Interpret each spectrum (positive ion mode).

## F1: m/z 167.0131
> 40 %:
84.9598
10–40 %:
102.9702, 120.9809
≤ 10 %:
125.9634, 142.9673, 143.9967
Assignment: Likely inorganic or metal-containing ion. Confidence 0.80. Observed at 1.0 min.

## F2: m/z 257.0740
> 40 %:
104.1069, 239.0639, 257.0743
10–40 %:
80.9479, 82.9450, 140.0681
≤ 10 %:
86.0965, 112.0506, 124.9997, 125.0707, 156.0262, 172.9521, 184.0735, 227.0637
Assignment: Ion formula probably C8H14N2NaO6+. Confidence 0.53. Observed at 0.3 min.
Chance of each structure for C8H14N2O6 [M+Na]+: Ethylenediaminetriacetic acid, O=C(O)CNCCN(CC(=O)O)CC(=O)O (43%); something else (57%)
Fragment ions: 257.0743 = precursor; 239.0639 = C8H12N2NaO5+ (loss of H2O); 227.0637 = C7H12N2NaO5+ (loss of CH2O); 140.0681 = C5H11NNaO2+; 125.0707 = C6H9N2O+; 104.1069 = C5H14NO+; 86.0965 = C5H12N+

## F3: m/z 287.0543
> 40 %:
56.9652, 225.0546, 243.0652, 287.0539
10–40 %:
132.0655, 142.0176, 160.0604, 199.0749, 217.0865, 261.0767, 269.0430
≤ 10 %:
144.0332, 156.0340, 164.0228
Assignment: Neutral losses: H2O to 269.0430, CO2 to 243.0652. Low-mass fragments fit 160.0604 C6H10NO4+, 132.0655 C5H10NO3+. Observed at 0.4 min.

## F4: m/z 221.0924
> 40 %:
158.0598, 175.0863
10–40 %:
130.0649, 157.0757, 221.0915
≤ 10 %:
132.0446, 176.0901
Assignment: Tentatively Oxindolylalanine, NC(CC1C(=O)Nc2ccccc21)C(=O)O (C11H12N2O3, [M+H]+). Likely class: Indoles and derivatives. Confidence 0.64. Observed at 0.9 min.
Chance of each structure for C11H12N2O3 [M+H]+: Oxindolylalanine, NC(CC1C(=O)Nc2ccccc21)C(=O)O (64%); O=C(O)C1CC2c3ccccc3NOC2N1 (4%); 2-(3-amino-2-oxo-3,4-dihydro-1H-quinolin-4-yl)acetic acid, NC1C(=O)Nc2ccccc2C1CC(=O)O (4%); O=C(O)C1CC2(O)c3ccccc3NC2N1 (3%); something else (25%)
Fragment ions: 221.0915 = precursor; 175.0863 = C10H11N2O+ (loss of CH2O2); 158.0598 = C10H8NO+ (loss of CH5NO2); 157.0757 = C10H9N2+ (loss of CH2O2 + H2O); 132.0446 = C8H6NO+ (loss of C3H7NO2); 130.0649 = C9H8N+ (loss of C2H5NO3)

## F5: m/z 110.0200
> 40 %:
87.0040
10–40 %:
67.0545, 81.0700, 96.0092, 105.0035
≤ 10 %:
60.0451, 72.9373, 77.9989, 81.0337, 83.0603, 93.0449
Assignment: Likely magnesium adduct ion: MgC2H4N3O+. A better scan would help confirm this. Confidence 0.90. Observed at 1.0 min.

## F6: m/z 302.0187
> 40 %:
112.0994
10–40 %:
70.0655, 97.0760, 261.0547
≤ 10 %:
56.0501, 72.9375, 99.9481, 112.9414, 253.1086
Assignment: Low-mass fragments fit 97.0760 C5H9N2+, 70.0655 C4H8N+, 56.0501 C3H6N+. Observed at 1.0 min.

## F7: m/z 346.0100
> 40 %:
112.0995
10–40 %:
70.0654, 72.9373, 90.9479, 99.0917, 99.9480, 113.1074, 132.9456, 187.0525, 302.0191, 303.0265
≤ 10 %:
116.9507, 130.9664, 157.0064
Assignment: Likely iron adduct ion: FeC10H14N2O8+. Confidence 0.61. Observed at 0.6 min.

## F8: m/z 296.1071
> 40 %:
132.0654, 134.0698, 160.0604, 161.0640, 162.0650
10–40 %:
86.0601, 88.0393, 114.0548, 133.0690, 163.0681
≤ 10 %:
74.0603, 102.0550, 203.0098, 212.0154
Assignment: Low-mass fragments fit 160.0604 C6H10NO4+, 132.0654 C5H10NO3+, 114.0548 C5H8NO2+, 102.0550 C4H8NO2+, 88.0393 C3H6NO2+, 86.0601 C4H8NO+, 74.0603 C3H8NO+. Observed at 0.4 min.

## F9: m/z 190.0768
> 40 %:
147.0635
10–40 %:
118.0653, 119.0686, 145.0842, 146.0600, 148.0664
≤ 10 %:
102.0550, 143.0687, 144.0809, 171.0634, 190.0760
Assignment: Likely siloxane background ion. Confidence 0.95. Observed at 1.0 min.

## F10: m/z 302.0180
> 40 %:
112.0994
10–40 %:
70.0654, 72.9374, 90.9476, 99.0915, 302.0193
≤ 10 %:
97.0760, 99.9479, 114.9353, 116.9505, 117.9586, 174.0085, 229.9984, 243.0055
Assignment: Low-mass fragments fit 99.0915 C5H11N2+, 70.0654 C4H8N+. Possible markers: 70.0654 (proline immonium). Tentative formulas, best first: C11H13ClN3OS2+ 0.25. Observed at 0.5 min.

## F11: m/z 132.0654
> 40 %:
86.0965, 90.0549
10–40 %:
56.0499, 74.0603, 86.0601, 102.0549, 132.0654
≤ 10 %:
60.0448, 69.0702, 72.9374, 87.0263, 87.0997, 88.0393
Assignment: Ion formula C5H10NO3+; adduct and structure open. Likely class: Carboxylic acids and derivatives. Possibly formed in the source. Confidence 1.00. Observed at 0.4 min.
Fragment ions: 132.0654 = precursor; 102.0549 = C4H8NO2+ (loss of CH2O); 90.0549 = C3H8NO2+ (loss of C2H2O); 86.0601 = C4H8NO+ (loss of CH2O2); 74.0603 = C3H8NO+ (loss of C2H2O2); 60.0448 = C2H6NO+ (loss of C3H4O2); 56.0499 = C3H6N+ (loss of C2H4O3)

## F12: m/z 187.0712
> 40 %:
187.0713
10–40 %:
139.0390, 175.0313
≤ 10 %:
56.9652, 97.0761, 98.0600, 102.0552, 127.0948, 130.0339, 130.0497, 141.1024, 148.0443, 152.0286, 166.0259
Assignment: Ion formula C7H11N2O4+; adduct and structure open. Another ion of the same compound would help confirm this. Observed at 0.7 min.

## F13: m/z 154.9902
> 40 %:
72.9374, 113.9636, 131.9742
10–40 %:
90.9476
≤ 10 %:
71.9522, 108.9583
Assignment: Likely inorganic or metal-containing ion. Confidence 0.80. Observed at 0.7 min.

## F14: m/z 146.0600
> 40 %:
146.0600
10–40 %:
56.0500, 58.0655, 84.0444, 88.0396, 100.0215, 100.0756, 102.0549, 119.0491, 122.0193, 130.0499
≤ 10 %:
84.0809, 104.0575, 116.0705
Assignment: Ion formula probably C9H8NO+. Observed at 0.5 min.

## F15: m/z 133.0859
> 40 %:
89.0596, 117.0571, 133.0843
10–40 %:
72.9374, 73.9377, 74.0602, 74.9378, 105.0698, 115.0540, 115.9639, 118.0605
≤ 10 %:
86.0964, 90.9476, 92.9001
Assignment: Low-mass fragments fit 89.0596 C4H9O2+, 74.0602 C3H8NO+. Possible markers: 89.0596 (polyethylene glycol unit). Observed at 0.9 min.

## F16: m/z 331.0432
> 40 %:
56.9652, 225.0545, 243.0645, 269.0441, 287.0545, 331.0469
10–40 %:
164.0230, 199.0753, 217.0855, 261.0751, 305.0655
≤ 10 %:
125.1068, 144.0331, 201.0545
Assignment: Neutral losses: CO2 to 287.0545. Low-mass fragments fit 125.1068 C7H13N2+. Observed at 0.8 min.

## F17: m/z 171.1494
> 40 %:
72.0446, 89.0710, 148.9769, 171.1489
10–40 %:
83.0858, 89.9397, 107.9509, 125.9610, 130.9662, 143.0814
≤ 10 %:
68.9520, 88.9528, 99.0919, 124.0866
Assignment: Tentatively 3-Cyclohexyl-1,1-dimethylurea, CN(C)C(=O)NC1CCCCC1 (C9H18N2O, [M+H]+). Confidence 0.59. Observed at 0.7 min.
Chance of each structure for C9H18N2O [M+H]+: 3-Cyclohexyl-1,1-dimethylurea, CN(C)C(=O)NC1CCCCC1 (59%); something else (41%)
Fragment ions: 171.1489 = precursor; 99.0919 = C5H11N2+ (loss of C4H8O); 89.0710 = C3H9N2O+ (loss of C6H10); 83.0858 = C6H11+ (loss of C3H8N2O); 72.0446 = C3H6NO+ (loss of C6H13N)

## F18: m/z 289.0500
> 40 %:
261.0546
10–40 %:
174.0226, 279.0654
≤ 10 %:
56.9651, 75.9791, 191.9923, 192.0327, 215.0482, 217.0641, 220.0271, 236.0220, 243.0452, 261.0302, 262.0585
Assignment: Ion formula probably C18H9O4+. A better scan would help confirm this. Confidence 0.70. Observed at 0.9 min.
Fragment ions: 261.0546 = C17H9O3+ (loss of CO)

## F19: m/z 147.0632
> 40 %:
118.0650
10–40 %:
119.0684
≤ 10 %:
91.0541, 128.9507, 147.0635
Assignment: Not annotated. Observed at 0.9 min.

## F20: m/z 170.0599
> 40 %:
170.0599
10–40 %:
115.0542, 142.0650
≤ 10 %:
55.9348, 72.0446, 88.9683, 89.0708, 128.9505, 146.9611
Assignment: Tentatively Indoleacrylic acid, O=C(O)C=Cc1c[nH]c2ccccc12 (C11H9NO2, [M+H-H2O]+). Confidence 0.63. Observed at 0.9 min.
Chance of each structure for C11H9NO2 [M+H-H2O]+: Indoleacrylic acid, O=C(O)C=Cc1c[nH]c2ccccc12 (63%); 3-amino-2-naphthoic acid, Nc1cc2ccccc2cc1C(=O)O (11%); something else (26%)
Fragment ions: 170.0599 = precursor; 142.0650 = C10H8N+ (loss of CO); 115.0542 = C9H7+ (loss of C2HNO)

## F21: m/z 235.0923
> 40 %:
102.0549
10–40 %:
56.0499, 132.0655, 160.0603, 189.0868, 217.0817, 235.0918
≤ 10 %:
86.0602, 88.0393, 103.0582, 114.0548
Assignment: [M+H]+ of C8H14N2O6, probably Ethylenediaminetriacetic acid, O=C(O)CNCCN(CC(=O)O)CC(=O)O. Likely class: Carboxylic acids and derivatives. Confidence 0.71. Observed at 0.9 min.
Chance of each structure for C8H14N2O6 [M+H]+: Ethylenediaminetriacetic acid, O=C(O)CNCCN(CC(=O)O)CC(=O)O (71%); something else (29%)
Fragment ions: 235.0918 = precursor; 217.0817 = C8H13N2O5+ (loss of H2O); 189.0868 = C7H13N2O4+ (loss of CH2O2); 160.0603 = C6H10NO4+ (*CCN(CC(=O)O)CC(=O)O); 132.0655 = C5H10NO3+; 114.0548 = C5H8NO2+; 102.0549 = C4H8NO2+ (*CCNCC(=O)O); 56.0499 = C3H6N+

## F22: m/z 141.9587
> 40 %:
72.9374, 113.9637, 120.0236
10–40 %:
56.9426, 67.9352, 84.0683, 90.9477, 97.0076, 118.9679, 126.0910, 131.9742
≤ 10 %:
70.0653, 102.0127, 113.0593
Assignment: Likely inorganic or metal-containing ion. Confidence 0.80. Observed at 0.7 min.

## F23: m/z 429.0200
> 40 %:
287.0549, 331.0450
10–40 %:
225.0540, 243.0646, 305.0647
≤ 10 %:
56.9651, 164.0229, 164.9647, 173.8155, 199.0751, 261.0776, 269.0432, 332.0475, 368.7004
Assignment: Tentative formulas, best first: C10H15N4O11P2+ 0.32. Observed at 0.5 min.

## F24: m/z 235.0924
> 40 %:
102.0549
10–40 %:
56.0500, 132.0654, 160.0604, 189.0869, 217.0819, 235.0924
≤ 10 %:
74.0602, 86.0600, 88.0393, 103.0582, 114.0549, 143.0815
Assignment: [M+H]+ of C8H14N2O6, probably Ethylenediaminetriacetic acid, O=C(O)CNCCN(CC(=O)O)CC(=O)O. Likely class: Carboxylic acids and derivatives. Confidence 0.71. Observed at 0.4 min.
Chance of each structure for C8H14N2O6 [M+H]+: Ethylenediaminetriacetic acid, O=C(O)CNCCN(CC(=O)O)CC(=O)O (71%); something else (29%)
Fragment ions: 235.0924 = precursor; 217.0819 = C8H13N2O5+ (loss of H2O); 189.0869 = C7H13N2O4+ (loss of CH2O2); 160.0604 = C6H10NO4+ (*CCN(CC(=O)O)CC(=O)O); 132.0654 = C5H10NO3+; 102.0549 = C4H8NO2+ (*CCNCC(=O)O); 56.0500 = C3H6N+

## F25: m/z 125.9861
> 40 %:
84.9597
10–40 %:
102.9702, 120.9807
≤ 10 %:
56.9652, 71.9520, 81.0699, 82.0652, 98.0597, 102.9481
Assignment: Likely calcium adduct ion: CaC3H4NO2+. Confidence 0.65. Observed at 0.8 min.

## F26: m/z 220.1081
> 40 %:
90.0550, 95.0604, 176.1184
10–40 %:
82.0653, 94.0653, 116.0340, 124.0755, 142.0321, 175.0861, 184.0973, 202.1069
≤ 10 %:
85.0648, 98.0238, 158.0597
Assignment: Likely formula C11H13N3O2 ([M+H]+, ion C11H14N3O2+). Confidence 0.80. Observed at 0.5 min.
Fragment ions: 176.1184 = C10H14N3+ (loss of CO2); 175.0861 = C10H11N2O+ (loss of CH3NO); 158.0597 = C10H8NO+ (loss of CH6N2O); 124.0755 = C7H10NO+ (loss of C4H4N2O); 98.0238 = C4H4NO2+; 95.0604 = C5H7N2+; 94.0653 = C6H8N+; 90.0550 = C3H8NO2+; 85.0648 = C5H9O+; 82.0653 = C5H8N+

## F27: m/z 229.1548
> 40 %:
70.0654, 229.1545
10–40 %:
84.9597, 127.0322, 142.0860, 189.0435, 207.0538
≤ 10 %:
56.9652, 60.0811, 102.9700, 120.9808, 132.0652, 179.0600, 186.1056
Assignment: Ion formula C11H21N2O3+; adduct and structure open. A better scan would help confirm this. Observed at 0.4 min.

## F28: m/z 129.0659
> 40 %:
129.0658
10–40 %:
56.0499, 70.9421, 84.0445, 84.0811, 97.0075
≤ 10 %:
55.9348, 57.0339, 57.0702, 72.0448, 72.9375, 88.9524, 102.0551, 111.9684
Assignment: Ion formula C5H9N2O2+; adduct and structure open. Observed at 0.7 min.

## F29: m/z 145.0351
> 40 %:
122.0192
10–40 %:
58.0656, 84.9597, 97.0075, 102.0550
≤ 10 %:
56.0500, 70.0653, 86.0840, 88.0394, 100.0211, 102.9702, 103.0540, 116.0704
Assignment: Unassigned. Observed at 0.6 min.

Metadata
Organism or sample type: Homo sapiens
Acquired on: Q Exactive
Method: C18 positive mode Q Exactive
Extract: methanol-water (4:1)
Sampling clock time: 11:15
Clinical group: sleep deprivation
Time: Visit1
Material: blood plasma
Data set: ONR Primary - Human-Plasma
